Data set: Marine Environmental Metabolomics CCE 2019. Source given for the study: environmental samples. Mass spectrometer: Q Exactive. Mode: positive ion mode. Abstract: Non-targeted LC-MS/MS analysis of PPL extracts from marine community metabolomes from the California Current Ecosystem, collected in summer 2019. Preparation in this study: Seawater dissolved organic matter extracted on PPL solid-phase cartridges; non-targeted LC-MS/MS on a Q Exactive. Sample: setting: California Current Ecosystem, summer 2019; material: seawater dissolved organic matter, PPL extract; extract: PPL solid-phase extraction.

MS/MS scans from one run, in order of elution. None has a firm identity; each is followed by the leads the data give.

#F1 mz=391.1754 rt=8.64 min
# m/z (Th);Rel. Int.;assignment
149.0235;100;C8H5O3+
391.1733;30;C21H27O7+ (precursor)
359.1490;24;C20H23O6+ loss of CH4O
299.1276;13;
253.1226;12;C17H17O2+
239.1073;11;C16H15O2+
313.1439;11;C19H21O4+ loss of C2H6O3
271.1335;10;C17H19O3+
225.1275;10;C16H17O+
285.1490;9;C18H21O3+
211.1121;9;C15H15O+
373.2029;9;
243.1375;8;
331.1542;8;C19H23O5+ loss of C2H4O2
157.1013;8;C12H13+
257.1169;8;
313.1803;8;C20H25O3+ loss of CH2O4
133.1015;8;C10H13+
167.0343;8;C8H7O4+
173.0965;8;C12H13O+
229.1225;8;C15H17O2+
183.1172;8;C14H15+
ID: C21H27O7+; most likely C21H26O7 as [M+H]+. No structure assigned. Estimated probability 0.81.

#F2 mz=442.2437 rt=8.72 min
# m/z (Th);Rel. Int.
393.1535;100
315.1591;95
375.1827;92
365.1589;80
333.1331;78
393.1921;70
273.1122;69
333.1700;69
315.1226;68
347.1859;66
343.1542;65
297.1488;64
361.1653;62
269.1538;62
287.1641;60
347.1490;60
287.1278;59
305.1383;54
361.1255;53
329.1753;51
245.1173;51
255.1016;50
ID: C22H36NO8+; most likely C22H32O8 as [M+NH4]+. No structure assigned.

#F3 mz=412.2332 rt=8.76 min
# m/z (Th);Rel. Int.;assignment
363.1435;100;
303.1232;76;
363.1815;74;C20H27O6+ loss of CH7NO
335.1492;71;C18H23O6+ loss of C3H11NO
345.1704;68;C20H25O5+ loss of CH9NO2
317.1750;67;C19H25O4+ loss of C2H9NO3
275.1282;57;
317.1391;53;C18H21O5+ loss of C3H13NO2
377.1998;52;
243.1019;51;
285.1492;51;C18H21O3+
257.1177;49;
303.1596;46;C18H23O4+
285.1129;46;
229.1221;45;
395.1633;44;
257.1537;42;
289.1442;41;
377.1544;40;
395.2145;40;
331.1548;40;C19H23O5+ loss of C2H11NO2
335.1868;39;C19H27O5+ loss of C2H7NO2
ID: C21H34NO7+; most likely C21H30O7 as [M+NH4]+. No structure assigned. Estimated probability 0.95.

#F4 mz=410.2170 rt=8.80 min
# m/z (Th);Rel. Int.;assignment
333.1688;100;
361.1651;75;C20H25O6+ loss of CH7NO
315.1596;74;C19H23O4+ loss of C2H9NO3
393.1908;69;C21H29O7+ loss of NH3
375.1802;65;C21H27O6+ loss of H2O + NH3
343.1544;54;C20H23O5+ loss of CH9NO2
301.1438;49;C18H21O4+
255.1385;44;
347.1855;39;C20H27O5+ loss of CH5NO2
283.1335;38;C18H19O3+
297.1488;32;C19H21O3+
273.1485;30;C17H21O3+
287.1646;29;C18H23O3+
361.1265;29;
269.1539;28;C18H21O2+
241.1227;28;
245.1169;25;
329.1387;25;C19H21O5+ loss of C2H11NO2
119.0858;24;C9H11+
319.1548;24;C18H23O5+ loss of C3H9NO2
227.1432;23;C16H19O+
273.1129;22;
ID: C21H32NO7+; most likely C21H28O7 as [M+NH4]+. No structure assigned. Estimated probability 0.96.

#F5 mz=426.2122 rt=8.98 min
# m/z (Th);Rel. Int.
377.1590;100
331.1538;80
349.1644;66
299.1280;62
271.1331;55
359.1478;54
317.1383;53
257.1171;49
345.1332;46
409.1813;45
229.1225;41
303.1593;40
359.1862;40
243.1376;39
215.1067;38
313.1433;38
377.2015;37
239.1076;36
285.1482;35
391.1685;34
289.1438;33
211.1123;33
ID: C21H32NO8+; most likely C21H28O8 as [M+NH4]+. No structure assigned.

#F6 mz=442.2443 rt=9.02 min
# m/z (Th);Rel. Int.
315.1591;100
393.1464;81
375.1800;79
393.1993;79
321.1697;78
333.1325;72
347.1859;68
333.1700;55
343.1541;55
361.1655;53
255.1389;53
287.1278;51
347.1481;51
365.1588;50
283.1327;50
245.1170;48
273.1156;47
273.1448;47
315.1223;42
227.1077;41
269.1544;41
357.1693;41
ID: C22H36NO8+; most likely C22H32O8 as [M+NH4]+. No structure assigned.

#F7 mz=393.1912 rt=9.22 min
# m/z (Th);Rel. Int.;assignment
344.1569;100;
362.1684;87;
326.1476;48;
393.1923;46;C21H29O7+ (precursor)
301.1439;37;C18H21O4+ loss of C3H8O3
361.1645;35;C20H25O6+ loss of CH4O
298.1521;32;
241.1225;30;C16H17O2+
255.1387;30;C17H19O2+
283.1332;29;C18H19O3+
315.1590;27;C19H23O4+ loss of C2H6O3
297.1489;27;C19H21O3+ loss of C2H8O4
343.1541;27;C20H23O5+ loss of CH6O2
213.1278;25;C15H17O+
333.1698;25;C19H25O5+ loss of C2H4O2
199.1118;24;C14H15O+
173.0962;24;C12H13O+
227.1071;22;C15H15O2+
273.1490;22;C17H21O3+
237.1286;21;
171.1169;21;C13H15+
319.1541;20;C18H23O5+ loss of C3H6O2
ID: C21H29O7+; most likely C21H28O7 as [M+H]+. No structure assigned. Estimated probability 0.78.

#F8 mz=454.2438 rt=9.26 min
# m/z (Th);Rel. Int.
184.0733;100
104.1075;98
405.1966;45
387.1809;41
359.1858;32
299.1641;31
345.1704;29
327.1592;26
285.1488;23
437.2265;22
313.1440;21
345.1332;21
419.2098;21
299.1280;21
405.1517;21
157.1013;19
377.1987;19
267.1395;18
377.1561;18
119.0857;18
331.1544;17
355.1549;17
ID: Fragments with one fitting formula: 157.1013 C12H13+, 119.0857 C9H11+, 104.1075 C5H14NO+.

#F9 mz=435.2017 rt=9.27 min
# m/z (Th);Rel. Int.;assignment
435.2039;100;C23H31O8+ (precursor)
403.1715;39;
283.1334;32;C18H19O3+
109.0652;30;C7H9O+
297.1492;30;C19H21O3+
157.1012;28;C12H13+
255.1394;28;C17H19O2+
343.1541;28;C20H23O5+ loss of C3H8O3
107.0859;27;C8H11+
325.1441;26;C20H21O4+
161.0959;26;C11H13O+
177.0914;26;C11H13O2+
145.1017;26;C11H13+
171.1174;25;C13H15+
95.0861;25;C7H11+
241.1221;24;
119.0860;24;C9H11+
269.1525;23;
315.1600;23;C19H23O4+
105.0703;23;C8H9+
279.1383;23;
147.0807;23;C10H11O+
ID: C23H31O8+; most likely C23H30O8 as [M+H]+. No structure assigned. Estimated probability 0.75.

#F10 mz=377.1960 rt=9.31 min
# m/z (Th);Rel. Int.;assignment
299.1644;100;C19H23O3+ loss of C2H6O3
345.1336;91;
377.1966;73;C21H29O6+ (precursor)
345.1706;67;C20H25O5+ loss of CH4O
257.1537;64;C17H21O2+
327.1597;63;C20H23O4+ loss of CH6O2
317.1755;58;C19H25O4+ loss of C2H4O2
225.1273;56;C16H17O+
285.1488;55;C18H21O3+ loss of C3H8O3
359.1855;52;C21H27O5+ loss of H2O
267.1385;48;C18H19O2+
243.1018;47;C15H15O3+
157.1012;47;C12H13+
197.0958;46;
257.1170;46;
169.1009;45;C13H13+
239.1078;45;
317.1387;44;C18H21O5+ loss of C3H8O
239.1436;43;C17H19O+
211.1124;42;C15H15O+
243.1384;42;C16H19O2+
229.1224;42;C15H17O2+
ID: C21H29O6+; most likely C21H28O6 as [M+H]+. No structure assigned. Estimated probability 0.89.

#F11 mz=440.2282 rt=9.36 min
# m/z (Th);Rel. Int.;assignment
391.1749;100;
145.0860;62;C7H13O3+
373.1647;57;C21H25O6+ loss of CH9NO2
313.1435;54;C19H21O4+
345.1698;51;C20H25O5+ loss of C2H9NO3
331.1540;50;C19H23O5+
285.1487;48;
363.1809;39;C20H27O6+ loss of C2H7NO2
271.1331;36;
253.1226;36;
405.1872;35;
423.1996;33;
359.1493;32;C20H23O6+ loss of C2H11NO2
299.1277;32;
229.1223;32;C15H17O2+
243.1377;31;
303.1593;28;C18H23O4+
341.1383;27;C20H21O5+ loss of C2H13NO3
317.1752;26;C19H25O4+
349.1645;26;C19H25O6+ loss of C3H9NO2
211.1125;25;C15H15O+
225.1277;24;C16H17O+
ID: C22H34NO8+; most likely C22H30O8 as [M+NH4]+. No structure assigned. Estimated probability 0.97.

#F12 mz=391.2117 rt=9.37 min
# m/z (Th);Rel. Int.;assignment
149.0234;100;C8H5O3+
341.1750;20;C21H25O4+ loss of CH6O2
373.2015;17;C22H29O5+ loss of H2O
313.1803;15;C20H25O3+ loss of C2H6O3
271.1331;13;C17H19O3+
253.1225;12;
299.1645;12;C19H23O3+ loss of C3H8O3
239.1065;12;
299.1284;12;
225.1280;11;C16H17O+
107.0858;11;C8H11+
359.1867;11;C21H27O5+ loss of CH4O
211.1118;10;C15H15O+
171.1170;10;C13H15+
331.1548;10;C19H23O5+ loss of C3H8O
229.1218;9;
281.1533;9;
313.1437;9;C19H21O4+ loss of C3H10O2
295.1696;8;C20H23O2+ loss of C2H8O4
359.1539;8;
213.1279;8;C15H17O+
133.1014;8;C10H13+
ID: C22H31O6+; most likely C22H30O6 as [M+H]+. No structure assigned. Estimated probability 0.87.

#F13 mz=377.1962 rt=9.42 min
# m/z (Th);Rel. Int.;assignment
299.1650;100;C19H23O3+ loss of C2H6O3
377.1966;89;C21H29O6+ (precursor)
345.1706;77;C20H25O5+ loss of CH4O
225.1276;63;C16H17O+
267.1388;61;C18H19O2+
285.1492;61;C18H21O3+ loss of C3H8O3
327.1594;54;C20H23O4+ loss of CH6O2
239.1440;54;C17H19O+
317.1753;53;C19H25O4+ loss of C2H4O2
285.1133;51;
243.1378;47;
257.1165;45;
257.1540;45;C17H21O2+
345.1335;44;
359.1851;44;C21H27O5+ loss of H2O
281.1544;43;C19H21O2+ loss of C2H8O4
145.1016;42;C11H13+
239.1075;42;
157.1013;41;C12H13+
303.1602;39;C18H23O4+ loss of C3H6O2
243.1014;39;C15H15O3+
183.1164;39;
ID: C21H29O6+; most likely C21H28O6 as [M+H]+. No structure assigned. Class: Prenol lipids. Estimated probability 0.84.

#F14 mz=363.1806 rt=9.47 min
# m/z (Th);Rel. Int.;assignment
271.1333;100;C17H19O3+ loss of C3H8O3
285.1490;92;C18H21O3+ loss of C2H6O3
243.1378;90;
363.1800;84;C20H27O6+ (precursor)
331.1543;79;C19H23O5+ loss of CH4O
303.1595;76;C18H23O4+ loss of C2H4O2
229.1225;75;C15H17O2+
253.1231;71;C17H17O2+
225.1281;70;C16H17O+
257.1548;65;C17H21O2+
285.1850;59;C19H25O2+ loss of CH2O4
313.1436;57;C19H21O4+ loss of CH6O2
211.1118;57;C15H15O+
119.0859;54;C9H11+
183.1170;54;C14H15+
215.1070;54;C14H15O2+
159.1169;53;C12H15+
345.2063;51;
157.1013;51;C12H13+
145.1013;50;C11H13+
187.1120;50;C13H15O+
197.1326;48;C15H17+
ID: C20H27O6+; most likely C20H26O6 as [M+H]+. No structure assigned. Estimated probability 0.82.

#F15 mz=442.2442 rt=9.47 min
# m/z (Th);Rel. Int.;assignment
393.1957;100;
315.1590;83;C19H23O4+
375.1806;67;C21H27O6+ loss of CH9NO2
361.1650;67;C20H25O6+ loss of C2H11NO2
333.1700;61;C19H25O5+
347.1858;61;C20H27O5+ loss of C2H9NO3
255.1385;52;
135.0443;51;C8H7O2+
167.0706;50;C9H11O3+
301.1429;47;
273.1486;46;
343.1540;45;C20H23O5+ loss of C2H13NO3
393.1518;45;
241.1236;41;C16H17O2+
287.1642;40;
283.1332;40;
107.0860;39;C8H11+
133.1017;38;C10H13+
227.1078;37;C15H15O2+
229.1229;36;C15H17O2+
119.0857;34;C9H11+
121.1014;34;C9H13+
ID: C22H36NO8+; most likely C22H32O8 as [M+NH4]+. No structure assigned. Estimated probability 0.95.

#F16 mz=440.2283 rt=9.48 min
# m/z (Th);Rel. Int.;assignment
391.1749;100;
313.1435;69;C19H21O4+
331.1542;65;C19H23O5+
345.1699;63;C20H25O5+ loss of C2H9NO3
285.1488;58;
359.1488;55;C20H23O6+ loss of C2H11NO2
373.1628;52;
363.1808;47;C20H27O6+ loss of C2H7NO2
271.1333;47;
299.1279;39;
405.1876;39;
423.1978;38;
303.1590;38;C18H23O4+
341.1384;35;C20H21O5+ loss of C2H13NO3
243.1389;35;C16H19O2+
253.1238;34;
211.1124;34;C15H15O+
257.1168;32;
133.1013;32;C10H13+
281.1176;31;
229.1229;31;C15H17O2+
373.2057;31;
ID: C22H34NO8+; most likely C22H30O8 as [M+NH4]+. No structure assigned. Estimated probability 0.98.

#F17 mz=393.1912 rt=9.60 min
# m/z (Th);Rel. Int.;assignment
335.3037;100;
126.0528;80;
290.2456;74;
268.2638;43;
209.0965;36;C15H13O+
241.1225;36;C16H17O2+
301.1438;26;C18H21O4+ loss of C3H8O3
315.1591;26;C19H23O4+ loss of C2H6O3
255.1384;25;C17H19O2+
283.1329;25;C18H19O3+
319.1543;23;C18H23O5+ loss of C3H6O2
227.1076;21;C15H15O2+
361.1637;20;
269.1173;20;
315.1957;19;C20H27O3+ loss of CH2O4
107.0858;19;C8H11+
213.1276;19;C15H17O+
285.1483;18;
171.1164;18;
203.1062;18;
133.1012;18;C10H13+
157.1013;18;C12H13+
ID: Composition C21H29O7+; not identified further. Another ion of the same compound would help confirm this. Estimated probability 0.92.

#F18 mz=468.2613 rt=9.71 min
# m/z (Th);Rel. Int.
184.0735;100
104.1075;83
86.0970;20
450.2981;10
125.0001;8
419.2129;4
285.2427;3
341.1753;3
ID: Fragments with one fitting formula: 104.1075 C5H14NO+, 86.0970 C5H12N+.

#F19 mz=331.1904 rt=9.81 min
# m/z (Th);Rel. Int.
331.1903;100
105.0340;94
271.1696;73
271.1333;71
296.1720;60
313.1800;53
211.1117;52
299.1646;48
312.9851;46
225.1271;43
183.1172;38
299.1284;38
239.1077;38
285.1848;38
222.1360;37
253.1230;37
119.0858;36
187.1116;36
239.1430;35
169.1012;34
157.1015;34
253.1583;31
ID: Precursor loses H2O to 313.1800, CH4O to 299.1646, CH2O2 to 285.1848, C2H4O2 to 271.1696. Fragments with one fitting formula: 169.1012 C13H13+, 157.1015 C12H13+, 119.0858 C9H11+.

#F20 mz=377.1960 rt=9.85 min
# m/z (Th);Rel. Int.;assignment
345.1700;100;C20H25O5+ loss of CH4O
285.1490;80;C18H21O3+ loss of C3H8O3
299.1643;63;C19H23O3+ loss of C2H6O3
377.1980;63;C21H29O6+ (precursor)
267.1385;61;C18H19O2+
239.1430;59;C17H19O+
317.1750;54;C19H25O4+ loss of C2H4O2
225.1275;50;C16H17O+
257.1532;46;
243.1371;46;
119.0861;42;C9H11+
271.1682;40;
197.1328;40;C15H17+
157.1017;39;C12H13+
229.1232;38;C15H17O2+
215.1075;37;C14H15O2+
359.1845;37;
327.1589;35;
171.1171;34;C13H15+
185.1325;33;C14H17+
271.1349;32;C17H19O3+
183.1168;32;C14H15+
ID: C21H29O6+; most likely C21H28O6 as [M+H]+. No structure assigned. Class: Prenol lipids. Estimated probability 0.88.

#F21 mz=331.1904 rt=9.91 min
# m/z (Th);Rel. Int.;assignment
331.1904;100;C20H27O4+ (precursor)
241.1949;81;
271.1693;60;C18H23O2+ loss of C2H4O2
313.1798;56;C20H25O3+ loss of H2O
271.1335;44;C17H19O3+ loss of C3H8O
299.1279;38;
285.1850;38;C19H25O2+ loss of CH2O2
183.1170;38;C14H15+
211.1119;37;C15H15O+
239.1792;35;
299.1644;34;C19H23O3+ loss of CH4O
197.1325;34;C15H17+
229.1221;32;
253.1587;31;C18H21O+ loss of C2H6O3
239.1062;31;
169.1011;31;C13H13+
157.1011;30;C12H13+
211.1480;29;C16H19+
225.1276;28;C16H17O+
257.1164;28;
173.0962;27;C12H13O+
257.1542;27;C17H21O2+ loss of C3H6O2
ID: Composition C20H27O4+; not identified further. Estimated probability 1.00.

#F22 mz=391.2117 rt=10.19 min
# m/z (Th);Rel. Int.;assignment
149.0234;100;C8H5O3+
359.1858;13;C21H27O5+ loss of CH4O
391.2133;13;C22H31O6+ (precursor)
299.1647;12;C19H23O3+ loss of C3H8O3
281.1540;11;C19H21O2+
95.0861;11;C7H11+
313.1797;10;C20H25O3+ loss of C2H6O3
81.0705;10;C6H9+
211.1479;9;
121.1014;9;C9H13+
171.1167;9;C13H15+
133.1012;9;C10H13+
331.1906;9;C20H27O4+ loss of C2H4O2
107.0858;9;C8H11+
159.1171;8;C12H15+
327.1591;8;C20H23O4+ loss of C2H8O2
145.1006;8;
119.0857;8;C9H11+
239.1433;8;C17H19O+
169.1007;8;
197.1329;8;C15H17+
271.1700;8;C18H23O2+
ID: C22H31O6+; most likely C22H30O6 as [M+H]+. No structure assigned. Estimated probability 0.85.
